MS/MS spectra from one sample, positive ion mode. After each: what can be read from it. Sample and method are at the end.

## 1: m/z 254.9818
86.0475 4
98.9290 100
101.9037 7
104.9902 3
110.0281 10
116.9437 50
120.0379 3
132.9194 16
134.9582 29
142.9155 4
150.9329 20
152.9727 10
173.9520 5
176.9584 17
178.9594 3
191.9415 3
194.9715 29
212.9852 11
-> Likely inorganic or metal-containing ion. (p = 0.80). Observed at 1.8 min.

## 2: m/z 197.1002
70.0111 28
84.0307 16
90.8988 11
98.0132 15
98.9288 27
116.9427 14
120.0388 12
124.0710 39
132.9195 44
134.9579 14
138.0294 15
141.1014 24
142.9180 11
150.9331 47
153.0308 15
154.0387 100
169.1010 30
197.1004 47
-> Formula: undetermined. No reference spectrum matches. Observed at 1.8 min.

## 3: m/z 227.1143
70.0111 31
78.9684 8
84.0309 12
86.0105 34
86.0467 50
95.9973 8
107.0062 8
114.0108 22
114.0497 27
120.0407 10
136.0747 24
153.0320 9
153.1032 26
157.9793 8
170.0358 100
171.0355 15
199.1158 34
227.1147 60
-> By mass alone: 153.1032 C8H13N2O+. Formula: undetermined. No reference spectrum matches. Observed at 2.0 min.

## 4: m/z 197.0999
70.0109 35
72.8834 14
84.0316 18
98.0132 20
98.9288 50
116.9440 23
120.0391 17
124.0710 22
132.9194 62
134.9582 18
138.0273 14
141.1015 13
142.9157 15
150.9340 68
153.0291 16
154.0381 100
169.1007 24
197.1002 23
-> Formula: undetermined. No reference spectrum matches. Observed at 1.8 min.

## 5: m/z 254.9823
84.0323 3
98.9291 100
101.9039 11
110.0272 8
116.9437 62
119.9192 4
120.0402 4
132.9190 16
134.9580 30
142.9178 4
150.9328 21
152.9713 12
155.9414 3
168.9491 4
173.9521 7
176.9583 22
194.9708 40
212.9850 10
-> Likely inorganic or metal-containing ion. (p = 0.80). Observed at 1.9 min.

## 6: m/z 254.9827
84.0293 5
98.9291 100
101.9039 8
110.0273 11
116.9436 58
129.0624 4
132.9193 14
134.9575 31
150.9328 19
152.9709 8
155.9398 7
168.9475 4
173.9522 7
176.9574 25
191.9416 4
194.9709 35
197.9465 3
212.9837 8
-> Likely inorganic or metal-containing ion. (p = 0.80). Observed at 1.9 min.

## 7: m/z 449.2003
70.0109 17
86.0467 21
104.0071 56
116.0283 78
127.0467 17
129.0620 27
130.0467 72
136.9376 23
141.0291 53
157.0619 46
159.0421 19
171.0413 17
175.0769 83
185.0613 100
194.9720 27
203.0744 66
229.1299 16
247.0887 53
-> Ion formula probably C20H33O11+. This spectrum alone may not be enough to confirm it. Much of the strong signal is not assigned to this ion. Observed at 1.9 min.

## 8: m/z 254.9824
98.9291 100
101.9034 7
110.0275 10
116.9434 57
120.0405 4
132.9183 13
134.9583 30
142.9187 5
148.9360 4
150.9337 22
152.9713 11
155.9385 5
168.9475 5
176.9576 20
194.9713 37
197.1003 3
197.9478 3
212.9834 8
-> Likely inorganic or metal-containing ion. (p = 0.80). Observed at 1.8 min.

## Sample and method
Species: Bacteroides thetaiotaomicron
Instrument: impact HD
Run details: setting: anaerobic; extract: 50% methanol-water; medium: diluted BHI; time: 48 h; strain: VPI-5482; treatment: no supplement (control)
Title: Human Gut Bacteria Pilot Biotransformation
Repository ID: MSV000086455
